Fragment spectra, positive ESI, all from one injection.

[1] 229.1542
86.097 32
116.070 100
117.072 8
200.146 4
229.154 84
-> Likely formula C11H20N2O3 ([M+H]+, ion C11H21N2O3+). A better scan would help confirm this. Estimated probability 0.93. Retention time: 142 s.
Annotated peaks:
- 86.097 C5H12N+ (loss of C6H9NO3)
- 116.070 C5H10NO2+ (loss of C6H11NO)
- 229.154 C11H21N2O3+ precursor
Chance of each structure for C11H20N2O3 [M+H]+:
- H-Ile-Pro-OH, CCC(C)C(N)C(=O)N1CCCC1C(=O)O, p=0.17
- Leucylproline, CC(C)CC(N)C(=O)N1CCCC1C(=O)O, p=0.13
- none of these, p=0.70

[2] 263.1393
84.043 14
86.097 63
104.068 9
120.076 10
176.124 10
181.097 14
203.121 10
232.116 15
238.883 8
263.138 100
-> Likely formula C14H18N2O3 ([M+H]+, ion C14H19N2O3+). Retention time: 145 s.

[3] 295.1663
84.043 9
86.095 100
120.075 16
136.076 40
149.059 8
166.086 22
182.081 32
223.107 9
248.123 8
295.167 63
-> Fragments with one fitting formula: 136.076 C8H10NO+, 86.095 C5H12N+. Formula candidates: C15H23N2O4+ 0.45. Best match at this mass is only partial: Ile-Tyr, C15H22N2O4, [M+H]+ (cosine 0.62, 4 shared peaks). Retention time: 146 s.

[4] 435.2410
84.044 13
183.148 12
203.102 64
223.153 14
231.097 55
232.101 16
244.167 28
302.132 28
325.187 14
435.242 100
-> Fragments with one fitting formula: 84.044 C4H6NO+. Retention time: 153 s.

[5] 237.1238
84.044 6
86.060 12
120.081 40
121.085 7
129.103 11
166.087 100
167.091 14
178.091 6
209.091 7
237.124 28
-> Likely formula C12H16N2O3 ([M+H]+, ion C12H17N2O3+). Likely class: Carboxylic acids and derivatives. Estimated probability 0.82. Retention time: 136 s.
Annotated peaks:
- 84.044 C4H6NO+ (loss of C8H11NO2)
- 86.060 C4H8NO+ (loss of C8H9NO2)
- 120.081 C8H10N+ (loss of C4H7NO3)
- 129.103 C6H13N2O+ (loss of C6H4O2)
- 166.087 C9H12NO2+ (loss of C3H5NO)
- 209.091 C10H13N2O3+ (loss of C2H4)
- 237.124 C12H17N2O3+ precursor
Chance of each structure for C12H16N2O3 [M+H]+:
- beta-Ala-Phe, NCCC(=O)NC(Cc1ccccc1)C(=O)O, p=0.15
- Ala-phe, CC(N)C(=O)NC(Cc1ccccc1)C(=O)O, p=0.08
- none of these, p=0.77

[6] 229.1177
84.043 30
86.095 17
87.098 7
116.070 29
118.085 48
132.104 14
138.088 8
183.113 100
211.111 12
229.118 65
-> [M+H]+ of C10H16N2O4; a weak lead is Pyroglutamylvaline, CC(C)C(NC(=O)C1CCC(=O)N1)C(=O)O or something close to it. Likely class: Carboxylic acids and derivatives. A better scan would help confirm this. Estimated probability 0.60. Retention time: 135 s.
Annotated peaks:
- 84.043 C4H6NO+ (loss of C6H11NO3)
- 116.070 C5H10NO2+ (loss of C5H7NO2)
- 118.085 C5H12NO2+ (loss of C5H5NO2)
- 183.113 C9H15N2O2+ (loss of CH2O2)
- 229.118 C10H17N2O4+ precursor
Chance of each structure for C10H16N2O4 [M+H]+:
- Pyroglutamylvaline, CC(C)C(NC(=O)C1CCC(=O)N1)C(=O)O, p=0.39
- none of these, p=0.61

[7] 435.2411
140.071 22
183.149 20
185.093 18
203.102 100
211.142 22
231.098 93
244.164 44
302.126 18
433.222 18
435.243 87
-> Fragments with one fitting formula: 140.071 C7H10NO2+. Retention time: 152 s.

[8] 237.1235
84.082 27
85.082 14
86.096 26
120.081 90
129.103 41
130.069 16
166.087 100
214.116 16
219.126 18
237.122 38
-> Likely formula C12H16N2O3 ([M+H]+, ion C12H17N2O3+). Retention time: 137 s.

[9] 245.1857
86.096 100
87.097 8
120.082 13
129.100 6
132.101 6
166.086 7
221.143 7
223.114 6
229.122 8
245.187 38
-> Likely formula C12H24N2O3 ([M+H]+, ion C12H25N2O3+). A better scan would help confirm this. Estimated probability 0.73. Retention time: 151 s.
Annotated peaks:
- 86.096 C5H12N+ (loss of C7H13NO3)
- 132.101 C6H14NO2+ (loss of C6H11NO)
- 245.187 C12H25N2O3+ precursor
Chance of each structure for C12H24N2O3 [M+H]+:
- N-(6-aminohexanoyl)-6-aminohexanoic acid, NCCCCCC(=O)NCCCCCC(=O)O, p=0.13
- 2-(6-aminohexanoylamino)-3-methylpentanoic acid, CCC(C)C(NC(=O)CCCCCN)C(=O)O, p=0.12
- none of these, p=0.75

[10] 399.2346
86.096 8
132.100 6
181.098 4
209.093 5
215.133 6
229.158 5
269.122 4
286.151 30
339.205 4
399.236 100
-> Fragments with one fitting formula: 86.096 C5H12N+. Retention time: 154 s.

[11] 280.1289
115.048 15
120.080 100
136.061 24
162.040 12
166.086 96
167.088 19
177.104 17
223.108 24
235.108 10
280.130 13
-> Likely Gly-Gly-Phe, NCC(=O)NCC(=O)NC(Cc1ccccc1)C(=O)O or a close isomer (C13H17N3O4, [M+H]+). Likely class: Carboxylic acids and derivatives. Estimated probability 0.70. Retention time: 138 s.
Annotated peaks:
- 120.080 C8H10N+ (loss of C5H8N2O4)
- 166.086 C9H12NO2+ (loss of C4H6N2O2)
- 223.108 C11H15N2O3+ (loss of C2H3NO)
- 235.108 C12H15N2O3+ (loss of CH3NO)
- 280.130 C13H18N3O4+ precursor
Chance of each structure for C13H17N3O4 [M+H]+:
- Gly-Gly-Phe, NCC(=O)NCC(=O)NC(Cc1ccccc1)C(=O)O, p=0.70
- none of these, p=0.30

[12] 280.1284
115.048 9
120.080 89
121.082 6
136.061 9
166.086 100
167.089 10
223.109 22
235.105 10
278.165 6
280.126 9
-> [M+H]+ of C13H17N3O4; a weak lead is Gly-Gly-Phe, NCC(=O)NCC(=O)NC(Cc1ccccc1)C(=O)O or something close to it. Estimated probability 0.69. Retention time: 140 s.
Annotated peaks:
- 120.080 C8H10N+ (loss of C5H8N2O4)
- 166.086 C9H12NO2+ (loss of C4H6N2O2)
- 280.126 C13H18N3O4+ precursor
Chance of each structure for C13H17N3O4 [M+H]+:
- Gly-Gly-Phe, NCC(=O)NCC(=O)NC(Cc1ccccc1)C(=O)O, p=0.69
- none of these, p=0.31

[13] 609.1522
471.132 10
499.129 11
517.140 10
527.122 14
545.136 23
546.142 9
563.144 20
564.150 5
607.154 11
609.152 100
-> Mass differences fit CH2O2 to 563.144, CH2O2 + H2O to 545.136. Retention time: 156 s.

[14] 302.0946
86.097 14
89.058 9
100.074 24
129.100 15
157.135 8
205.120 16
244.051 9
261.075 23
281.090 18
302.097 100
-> Fragments with one fitting formula: 86.097 C5H12N+. Retention time: 153 s.

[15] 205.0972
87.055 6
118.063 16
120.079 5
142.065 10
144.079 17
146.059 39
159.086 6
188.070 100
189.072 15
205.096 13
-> Likely Tryptophan, NC(Cc1c[nH]c2ccccc12)C(=O)O (C11H12N2O2, [M+H]+). Likely class: Indoles and derivatives. A better scan would help confirm this. Estimated probability 0.86. Retention time: 135 s.
Annotated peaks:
- 87.055 C3H7N2O+ (loss of C8H6O)
- 142.065 C10H8N+ (loss of CH5NO2)
- 146.059 C9H8NO+ (loss of C2H5NO)
- 188.070 C11H10NO2+ (loss of NH3)
- 205.096 C11H13N2O2+ precursor
Chance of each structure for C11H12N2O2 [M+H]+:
- Tryptophan, NC(Cc1c[nH]c2ccccc12)C(=O)O, p=0.86
- none of these, p=0.14

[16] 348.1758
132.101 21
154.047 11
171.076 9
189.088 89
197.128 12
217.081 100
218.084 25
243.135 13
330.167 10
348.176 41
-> Likely formula C14H25N3O7 ([M+H]+, ion C14H26N3O7+). A better scan would help confirm this. Estimated probability 0.86. Retention time: 135 s.
Annotated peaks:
- 132.101 C6H14NO2+
- 171.076 C7H11N2O3+ (loss of C7H15NO4)
- 197.128 C10H17N2O2+ (loss of C4H9NO5)
- 217.081 C8H13N2O5+ (loss of C6H13NO2)
- 348.176 C14H26N3O7+ precursor
Chance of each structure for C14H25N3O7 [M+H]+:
- Asp-Leu-Thr, CC(C)CC(NC(=O)C(N)CC(=O)O)C(=O)NC(C(=O)O)C(C)O, p=0.16
- Asp-Ile-Thr, CCC(C)C(NC(=O)C(N)CC(=O)O)C(=O)NC(C(=O)O)C(C)O, p=0.11
- none of these, p=0.73

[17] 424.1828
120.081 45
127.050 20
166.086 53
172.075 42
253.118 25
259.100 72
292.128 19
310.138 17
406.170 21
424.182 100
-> Best ion formula, uncertain: C18H26N5O7+. Estimated probability 0.58. Retention time: 138 s.
Annotated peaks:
- 120.081 C8H10N+
- 127.050 C5H7N2O2+
- 166.086 C9H12NO2+
- 172.075 C11H10NO+
- 253.118 C12H17N2O4+ (loss of C6H9N3O3)
- 292.128 C14H18N3O4+ (loss of C4H8N2O3)
- 310.138 C14H20N3O5+ (loss of C4H6N2O2)
- 406.170 C18H24N5O6+ (loss of H2O)
- 424.182 C18H26N5O7+ precursor

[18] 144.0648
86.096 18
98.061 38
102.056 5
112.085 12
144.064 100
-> Best ion formula, uncertain: C6H10NO3+. A better scan would help confirm this. Retention time: 130 s.

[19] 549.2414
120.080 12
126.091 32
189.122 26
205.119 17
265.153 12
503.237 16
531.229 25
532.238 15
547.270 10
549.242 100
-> Best ion formula, uncertain: C22H37N4O12+. A better scan would help confirm this. Estimated probability 0.75. Retention time: 149 s.
Annotated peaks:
- 120.080 C8H10N+
- 126.091 C7H12NO+
- 189.122 C8H17N2O3+
- 205.119 C8H17N2O4+
- 265.153 C14H21N2O3+
- 531.229 C22H35N4O11+ (loss of H2O)
- 532.238 C22H36N4O11+•
- 549.242 C22H37N4O12+ precursor

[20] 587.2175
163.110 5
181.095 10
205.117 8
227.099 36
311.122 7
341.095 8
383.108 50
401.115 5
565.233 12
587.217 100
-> Tentatively Aerobactin, CC(=O)N(O)CCCCC(NC(=O)CC(O)(CC(=O)NC(CCCCN(O)C(C)=O)C(=O)O)C(=O)O)C(=O)O (C22H36N4O13, [M+Na]+). Estimated probability 0.69. Retention time: 152 s.
Annotated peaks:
- 163.110 C9H16NaO+
- 181.095 C7H14N2NaO2+
- 205.117 C8H17N2O4+
- 587.217 C22H36N4NaO13+ precursor
Chance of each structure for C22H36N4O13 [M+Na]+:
- Aerobactin, CC(=O)N(O)CCCCC(NC(=O)CC(O)(CC(=O)NC(CCCCN(O)C(C)=O)C(=O)O)C(=O)O)C(=O)O, p=0.69
- CC(=O)N(O)CCCCC(NC(=O)CC(O)(CC(=O)O)C(=O)NC(CCCCN(O)C(C)=O)C(=O)O)C(=O)O (in silico), p=0.03
- none of these, p=0.28

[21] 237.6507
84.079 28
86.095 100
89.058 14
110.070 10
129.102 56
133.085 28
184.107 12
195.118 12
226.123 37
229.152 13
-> Not annotated. Retention time: 141 s.

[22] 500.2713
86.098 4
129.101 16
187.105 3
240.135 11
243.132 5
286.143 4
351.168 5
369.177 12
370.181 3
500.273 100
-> Best ion formula, uncertain: C22H38N5O8+. Estimated probability 0.59. Retention time: 147 s.
Annotated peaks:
- 129.101 C6H13N2O+
- 243.132 C9H17N5O3+•
- 351.168 C21H23N2O3+ (loss of CH15N3O5)
- 500.273 C22H38N5O8+ precursor

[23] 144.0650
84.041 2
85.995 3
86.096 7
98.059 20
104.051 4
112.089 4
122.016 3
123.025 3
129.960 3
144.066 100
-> Best ion formula, uncertain: C6H10NO3+. A better scan would help confirm this. Retention time: 133 s.

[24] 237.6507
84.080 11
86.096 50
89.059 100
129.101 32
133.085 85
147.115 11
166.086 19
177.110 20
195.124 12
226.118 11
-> No annotation. Retention time: 139 s.

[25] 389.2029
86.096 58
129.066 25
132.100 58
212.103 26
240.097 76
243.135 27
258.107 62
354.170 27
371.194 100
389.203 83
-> Likely formula C16H28N4O7 ([M+H]+, ion C16H29N4O7+). A better scan would help confirm this. Estimated probability 0.93. Retention time: 138 s.
Annotated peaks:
- 86.096 C5H12N+
- 129.066 C5H9N2O2+
- 212.103 C9H14N3O3+ (loss of C7H15NO4)
- 240.097 C10H14N3O4+ (loss of C6H15NO3)
- 243.135 C14H17N3O+•
- 258.107 C10H16N3O5+ (loss of C6H13NO2)
- 389.203 C16H29N4O7+ precursor

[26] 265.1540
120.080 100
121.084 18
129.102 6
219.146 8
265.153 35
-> Likely formula C14H20N2O3 ([M+H]+, ion C14H21N2O3+). A better scan would help confirm this. Estimated probability 0.86. Retention time: 150 s.
Annotated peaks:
- 120.080 C8H10N+ (loss of C6H11NO3)
- 129.102 C6H13N2O+ (loss of C8H8O2)
- 265.153 C14H21N2O3+ precursor

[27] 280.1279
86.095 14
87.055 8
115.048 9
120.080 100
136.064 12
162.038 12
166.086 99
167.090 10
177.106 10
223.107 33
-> Likely Gly-Gly-Phe, NCC(=O)NCC(=O)NC(Cc1ccccc1)C(=O)O or a close isomer (C13H17N3O4, [M+H]+). Likely class: Carboxylic acids and derivatives. Estimated probability 0.71. Retention time: 138 s.
Annotated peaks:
- 87.055 C3H7N2O+ (loss of C10H11NO3)
- 120.080 C8H10N+ (loss of C5H8N2O4)
- 166.086 C9H12NO2+ (loss of C4H6N2O2)
- 223.107 C11H15N2O3+ (loss of C2H3NO)
Chance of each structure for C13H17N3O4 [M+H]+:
- Gly-Gly-Phe, NCC(=O)NCC(=O)NC(Cc1ccccc1)C(=O)O, p=0.71
- none of these, p=0.29

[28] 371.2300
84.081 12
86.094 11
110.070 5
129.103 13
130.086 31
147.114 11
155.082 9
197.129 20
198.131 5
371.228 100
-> Fragments with one fitting formula: 110.070 C5H8N3+, 84.081 C5H10N+. Retention time: 136 s.

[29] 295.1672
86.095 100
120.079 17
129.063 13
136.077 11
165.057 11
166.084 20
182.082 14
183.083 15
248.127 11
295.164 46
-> [M+H]+ of C15H22N2O4; a weak lead is H-Leu-Tyr-OH, CC(C)CC(N)C(=O)NC(Cc1ccc(O)cc1)C(=O)O or something close to it. Likely class: Carboxylic acids and derivatives. A better scan would help confirm this. Estimated probability 0.54. Retention time: 146 s.
Annotated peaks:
- 86.095 C5H12N+
- 165.057 C12H7N+•
- 182.082 C12H10N2+•
- 248.127 C14H18NO3+ (loss of CH5NO)
- 295.164 C15H23N2O4+ precursor
Chance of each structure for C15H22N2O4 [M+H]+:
- H-Leu-Tyr-OH, CC(C)CC(N)C(=O)NC(Cc1ccc(O)cc1)C(=O)O, p=0.32
- Ile-Tyr, CCC(C)C(N)C(=O)NC(Cc1ccc(O)cc1)C(=O)O, p=0.03
- H-Tyr-Leu-OH, CC(C)CC(NC(=O)C(N)Cc1ccc(O)cc1)C(=O)O, p=0.03
- none of these, p=0.62

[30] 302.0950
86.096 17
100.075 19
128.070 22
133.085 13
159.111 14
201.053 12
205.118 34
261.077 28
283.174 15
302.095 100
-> Ion formula C15H16N3O2S+; adduct and structure open. A better scan would help confirm this. Retention time: 152 s.

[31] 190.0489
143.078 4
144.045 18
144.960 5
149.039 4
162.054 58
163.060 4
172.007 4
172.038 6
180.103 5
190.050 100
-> Likely formula C10H7NO3 ([M+H]+, ion C10H8NO3+). A better scan would help confirm this. Estimated probability 0.91. Retention time: 144 s.
Annotated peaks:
- 162.054 C9H8NO2+ (loss of CO)
- 190.050 C10H8NO3+ precursor
Chance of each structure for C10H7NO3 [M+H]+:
- Kynurenic acid, O=C(O)c1cc(=O)c2ccccc2[nH]1, p=0.28
- 8-hydroxy-2-quinolinecarboxylic acid, O=C(O)c1ccc2cccc(O)c2n1, p=0.08
- none of these, p=0.64

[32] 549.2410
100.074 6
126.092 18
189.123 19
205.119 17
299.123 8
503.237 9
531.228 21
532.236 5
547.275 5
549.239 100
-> Best ion formula, uncertain: C22H37N4O12+. Estimated probability 0.59. Retention time: 148 s.
Annotated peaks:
- 126.092 C7H12NO+
- 189.123 C8H17N2O3+
- 205.119 C8H17N2O4+
- 299.123 C13H19N2O6+
- 531.228 C22H35N4O11+ (loss of H2O)
- 532.236 C22H36N4O11+•
- 549.239 C22H37N4O12+ precursor

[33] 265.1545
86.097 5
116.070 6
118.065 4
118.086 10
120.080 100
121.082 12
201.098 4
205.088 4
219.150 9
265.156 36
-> Likely Phenylalanylvaline, CC(C)C(NC(=O)C(N)Cc1ccccc1)C(=O)O or a close isomer (C14H20N2O3, [M+H]+). Likely class: Carboxylic acids and derivatives. Estimated probability 0.76. Retention time: 152 s.
Annotated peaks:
- 116.070 C5H10NO2+ (loss of C9H11NO)
- 118.065 C8H8N+ (loss of C6H13NO3)
- 118.086 C5H12NO2+ (loss of C9H9NO)
- 120.080 C8H10N+ (loss of C6H11NO3)
- 219.150 C13H19N2O+ (loss of CH2O2)
- 265.156 C14H21N2O3+ precursor
Chance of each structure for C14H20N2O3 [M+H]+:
- Phenylalanylvaline, CC(C)C(NC(=O)C(N)Cc1ccccc1)C(=O)O, p=0.76
- none of these, p=0.24

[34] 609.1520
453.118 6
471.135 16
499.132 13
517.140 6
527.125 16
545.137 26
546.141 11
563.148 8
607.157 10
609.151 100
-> Mass differences fit CH2O2 to 563.148, CH2O2 + H2O to 545.137. Retention time: 155 s.

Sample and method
Organism: Homo sapiens
Acquired on: maXis impact HD
Study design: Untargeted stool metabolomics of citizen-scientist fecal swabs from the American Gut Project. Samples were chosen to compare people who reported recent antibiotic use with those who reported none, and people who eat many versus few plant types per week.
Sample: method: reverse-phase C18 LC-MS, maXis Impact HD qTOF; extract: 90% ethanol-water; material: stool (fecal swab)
Data set: American Gut Phase 1 - Metabolomics
